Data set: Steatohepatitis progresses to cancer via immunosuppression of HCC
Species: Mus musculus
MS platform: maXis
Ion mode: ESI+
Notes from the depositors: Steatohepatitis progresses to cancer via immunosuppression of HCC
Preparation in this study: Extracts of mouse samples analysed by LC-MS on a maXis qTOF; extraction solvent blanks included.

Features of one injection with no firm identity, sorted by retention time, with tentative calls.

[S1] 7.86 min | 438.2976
up to 10% | 98.9864,155.0182,267.2777,285.2992,350.6534,364.2658,420.2899 [C21H43NO5P+]
10 to 50% | 266.2853 [C18H36N+],284.2987
over 50% | 438.2983 [C21H45NO6P+ precursor]
Result: Tentatively the lipid LPE O-16:1 (C21H44NO6P, [M+H]+).

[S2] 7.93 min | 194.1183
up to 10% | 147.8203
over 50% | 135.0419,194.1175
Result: Ion formula C11H16NO2+; adduct and structure open. This scan alone may not settle the call.

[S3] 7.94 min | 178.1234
up to 10% | 149.0046,161.0624,162.0963
10 to 50% | 119.0496 [C8H7O+]
over 50% | 178.1230 [C11H16NO+ precursor]
Result: Ion formula C11H16NO+; adduct and structure open. This scan alone may not settle the call.
Ranked candidates for C11H16NO [M]+: trimethyl(phenacyl)azanium, C[N+](C)(C)CC(=O)c1ccccc1: 0.13 | trimethyl-(4-methylbenzoyl)azanium, Cc1ccc(C(=O)[N+](C)(C)C)cc1: 0.08 | (2-formylphenyl)methyl-trimethylazanium, C[N+](C)(C)Cc1ccccc1C=O: 0.07 | [(E)-2-(4-hydroxyphenyl)ethenyl]-trimethylazanium, C[N+](C)(C)C=Cc1ccc(O)cc1: 0.03 | other: 0.69

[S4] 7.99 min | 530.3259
up to 10% | 184.0751,263.2478,512.3110,512.9841
10 to 50% | 86.0977 [C5H12N+],358.3086,390.3108,528.3287
over 50% | 389.3055 [C25H41O3+],530.3232 [C27H49NO7P+ precursor]
Result: Tentative composition C27H49NO7P+. Class: Glycerophospholipids.

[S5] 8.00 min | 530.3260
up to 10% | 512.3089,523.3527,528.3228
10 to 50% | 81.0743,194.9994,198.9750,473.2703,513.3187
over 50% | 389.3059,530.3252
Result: Tentative composition C27H49NO7P+. This scan alone may not settle the call.

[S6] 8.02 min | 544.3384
up to 10% | 105.1116,339.2832,498.4929,541.8269
10 to 50% | 104.1092,486.2695,541.3272
over 50% | 184.0744,485.2641 [C23H43NaO7P+],544.3368 [C26H52NNaO7P+ precursor]
Result: Tentative composition C26H52NNaO7P+. Class: Glycerophospholipids.

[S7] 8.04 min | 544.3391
up to 10% | 124.9999 [C2H6O4P+],146.9857,340.2941,542.3359
10 to 50% | 104.1082 [C5H14NO+],486.2674,541.3280
over 50% | 184.0755 [C12H10NO+],485.2611,544.3384 [C28H51NO7P+ precursor]
Result: Probably LPC 20:4, C28H50NO7P, as [M+H]+.

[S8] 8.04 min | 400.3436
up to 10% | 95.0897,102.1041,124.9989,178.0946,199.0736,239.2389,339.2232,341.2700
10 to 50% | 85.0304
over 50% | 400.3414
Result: Ion formula C23H46NO4+; adduct and structure open. This scan alone may not settle the call.

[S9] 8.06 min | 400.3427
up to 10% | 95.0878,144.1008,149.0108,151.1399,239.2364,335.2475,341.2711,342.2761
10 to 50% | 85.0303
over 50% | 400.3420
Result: Ion formula C23H46NO4+; adduct and structure open. This scan alone may not settle the call.

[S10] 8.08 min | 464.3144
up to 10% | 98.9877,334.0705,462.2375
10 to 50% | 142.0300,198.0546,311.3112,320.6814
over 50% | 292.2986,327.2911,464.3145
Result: Tentatively the lipid LPE O-18:2 (C23H46NO6P, [M+H]+).

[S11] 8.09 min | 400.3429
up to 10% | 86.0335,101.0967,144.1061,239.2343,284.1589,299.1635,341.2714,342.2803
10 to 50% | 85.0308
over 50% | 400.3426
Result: Ion formula C23H46NO4+; adduct and structure open. This scan alone may not settle the call.

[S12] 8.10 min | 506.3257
up to 10% | 86.0984,124.9996 [C2H6O4P+],166.0625 [C5H13NO3P+],181.0248,489.3128
10 to 50% | 365.3015,492.3397,506.3263 [C25H49NO7P+ precursor]
over 50% | 104.1090,184.0738 [C5H15NO4P+]
Result: Tentative composition C25H49NO7P+. Class: Glycerophospholipids. This scan alone may not settle the call.

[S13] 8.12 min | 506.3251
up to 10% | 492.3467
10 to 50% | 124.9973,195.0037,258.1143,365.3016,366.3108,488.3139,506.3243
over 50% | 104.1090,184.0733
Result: Tentative composition C25H49NO7P+. This scan alone may not settle the call.

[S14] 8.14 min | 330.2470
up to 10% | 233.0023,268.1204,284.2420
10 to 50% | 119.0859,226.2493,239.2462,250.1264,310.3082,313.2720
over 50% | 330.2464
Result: Mass differences fit CH2O2 to 284.2420. Low-mass fragments fit 119.0859 C9H11+.

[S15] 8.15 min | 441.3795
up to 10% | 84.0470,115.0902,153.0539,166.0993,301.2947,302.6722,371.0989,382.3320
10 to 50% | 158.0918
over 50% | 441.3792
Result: Tentative composition C24H49N4O3+.

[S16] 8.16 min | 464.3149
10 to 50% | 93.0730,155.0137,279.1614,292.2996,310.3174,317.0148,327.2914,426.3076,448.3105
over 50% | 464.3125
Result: Ion formula C23H47NO6P+; adduct and structure open. This scan alone may not settle the call.

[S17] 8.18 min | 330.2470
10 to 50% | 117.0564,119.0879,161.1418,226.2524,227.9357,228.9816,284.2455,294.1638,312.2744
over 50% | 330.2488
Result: Unknown.

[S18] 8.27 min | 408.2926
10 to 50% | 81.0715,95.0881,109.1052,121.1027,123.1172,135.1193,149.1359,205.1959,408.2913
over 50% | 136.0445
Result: Ion formula C24H42NO2S+; adduct and structure open. This scan alone may not settle the call. Some main peaks are unassigned, so the spectrum may be mixed.

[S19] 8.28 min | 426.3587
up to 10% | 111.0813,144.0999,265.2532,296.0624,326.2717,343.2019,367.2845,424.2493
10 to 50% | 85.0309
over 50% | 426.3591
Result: Ion formula C25H48NO4+; adduct and structure open.

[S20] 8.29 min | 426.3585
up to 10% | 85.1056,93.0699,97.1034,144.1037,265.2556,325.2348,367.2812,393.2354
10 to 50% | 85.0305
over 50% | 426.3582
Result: Ion formula C25H48NO4+; adduct and structure open. This scan alone may not settle the call.

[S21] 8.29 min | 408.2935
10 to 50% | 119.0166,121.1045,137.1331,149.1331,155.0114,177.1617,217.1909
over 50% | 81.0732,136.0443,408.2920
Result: Low-mass fragments fit 149.1331 C11H17+, 137.1331 C10H17+.

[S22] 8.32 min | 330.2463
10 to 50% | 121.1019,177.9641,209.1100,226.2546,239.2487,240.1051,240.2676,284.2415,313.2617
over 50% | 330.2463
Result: Mass differences fit CH2O2 to 284.2415. Low-mass fragments fit 121.1019 C9H13+.

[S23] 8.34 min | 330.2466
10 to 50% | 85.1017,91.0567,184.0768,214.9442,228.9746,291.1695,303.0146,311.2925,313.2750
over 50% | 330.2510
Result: Low-mass fragments fit 85.1017 C6H13+.

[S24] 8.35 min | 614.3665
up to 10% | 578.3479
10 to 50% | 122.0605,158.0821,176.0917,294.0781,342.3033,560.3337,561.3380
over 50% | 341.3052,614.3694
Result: Low-mass fragments fit 158.0821 C7H12NO3+, 122.0605 C7H8NO+. Candidate ion formulas, none certain: C30H52N3O10+ (score 0.15, explains 86%).

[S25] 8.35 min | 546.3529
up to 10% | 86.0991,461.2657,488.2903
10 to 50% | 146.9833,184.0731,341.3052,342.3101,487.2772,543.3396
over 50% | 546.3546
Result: Ion formula C26H54NNaO7P+; adduct and structure open. This scan alone may not settle the call.

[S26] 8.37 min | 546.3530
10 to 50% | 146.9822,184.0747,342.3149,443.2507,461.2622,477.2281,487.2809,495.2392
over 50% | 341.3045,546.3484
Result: Mass differences fit C3H9N to 487.2809. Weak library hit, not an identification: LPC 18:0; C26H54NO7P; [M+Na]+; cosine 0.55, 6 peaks.

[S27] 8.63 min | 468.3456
up to 10% | 98.9868,124.0145,261.2207,327.3323,333.1562,426.3166,451.3357
10 to 50% | 425.3030 [C21H46O6P+],450.3345 [C23H49NO5P+]
over 50% | 468.3438 [C23H51NO6P+ precursor]
Result: Probably LPE O-18:0, C23H50NO6P, as [M+H]+. This scan alone may not settle the call.

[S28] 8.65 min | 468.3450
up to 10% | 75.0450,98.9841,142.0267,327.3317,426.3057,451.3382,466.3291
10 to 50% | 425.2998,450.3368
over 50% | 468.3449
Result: Tentative composition C23H51NO6P+. This scan alone may not settle the call.

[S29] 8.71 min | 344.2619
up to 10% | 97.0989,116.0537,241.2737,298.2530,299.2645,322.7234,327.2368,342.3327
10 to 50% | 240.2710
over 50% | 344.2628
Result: Tentative composition C19H38NO2S+. This scan alone may not settle the call.

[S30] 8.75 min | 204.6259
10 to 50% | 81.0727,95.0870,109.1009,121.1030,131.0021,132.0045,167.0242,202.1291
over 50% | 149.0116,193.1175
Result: No annotation.

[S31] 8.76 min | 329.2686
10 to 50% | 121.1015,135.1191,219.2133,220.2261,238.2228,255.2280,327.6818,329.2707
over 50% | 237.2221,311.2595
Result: Tentatively the lipid MG 16:1 (C19H36O4, [M+H]+).

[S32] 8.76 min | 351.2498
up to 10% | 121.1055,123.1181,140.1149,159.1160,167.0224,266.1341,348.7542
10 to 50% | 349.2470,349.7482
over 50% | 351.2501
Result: Ion formula C19H36NaO4+; adduct and structure open. Another ion of the same compound would help confirm this.

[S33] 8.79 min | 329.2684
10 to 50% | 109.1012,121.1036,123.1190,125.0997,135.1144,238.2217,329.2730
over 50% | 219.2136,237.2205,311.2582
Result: Ion formula C19H37O4+; adduct and structure open. This scan alone may not settle the call. Some main peaks are unassigned, so the spectrum may be mixed.

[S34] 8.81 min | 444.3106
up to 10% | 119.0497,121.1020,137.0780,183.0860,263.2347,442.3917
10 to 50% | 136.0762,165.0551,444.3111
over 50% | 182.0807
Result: Ion formula C27H42NO4+; adduct and structure open. This scan alone may not settle the call.
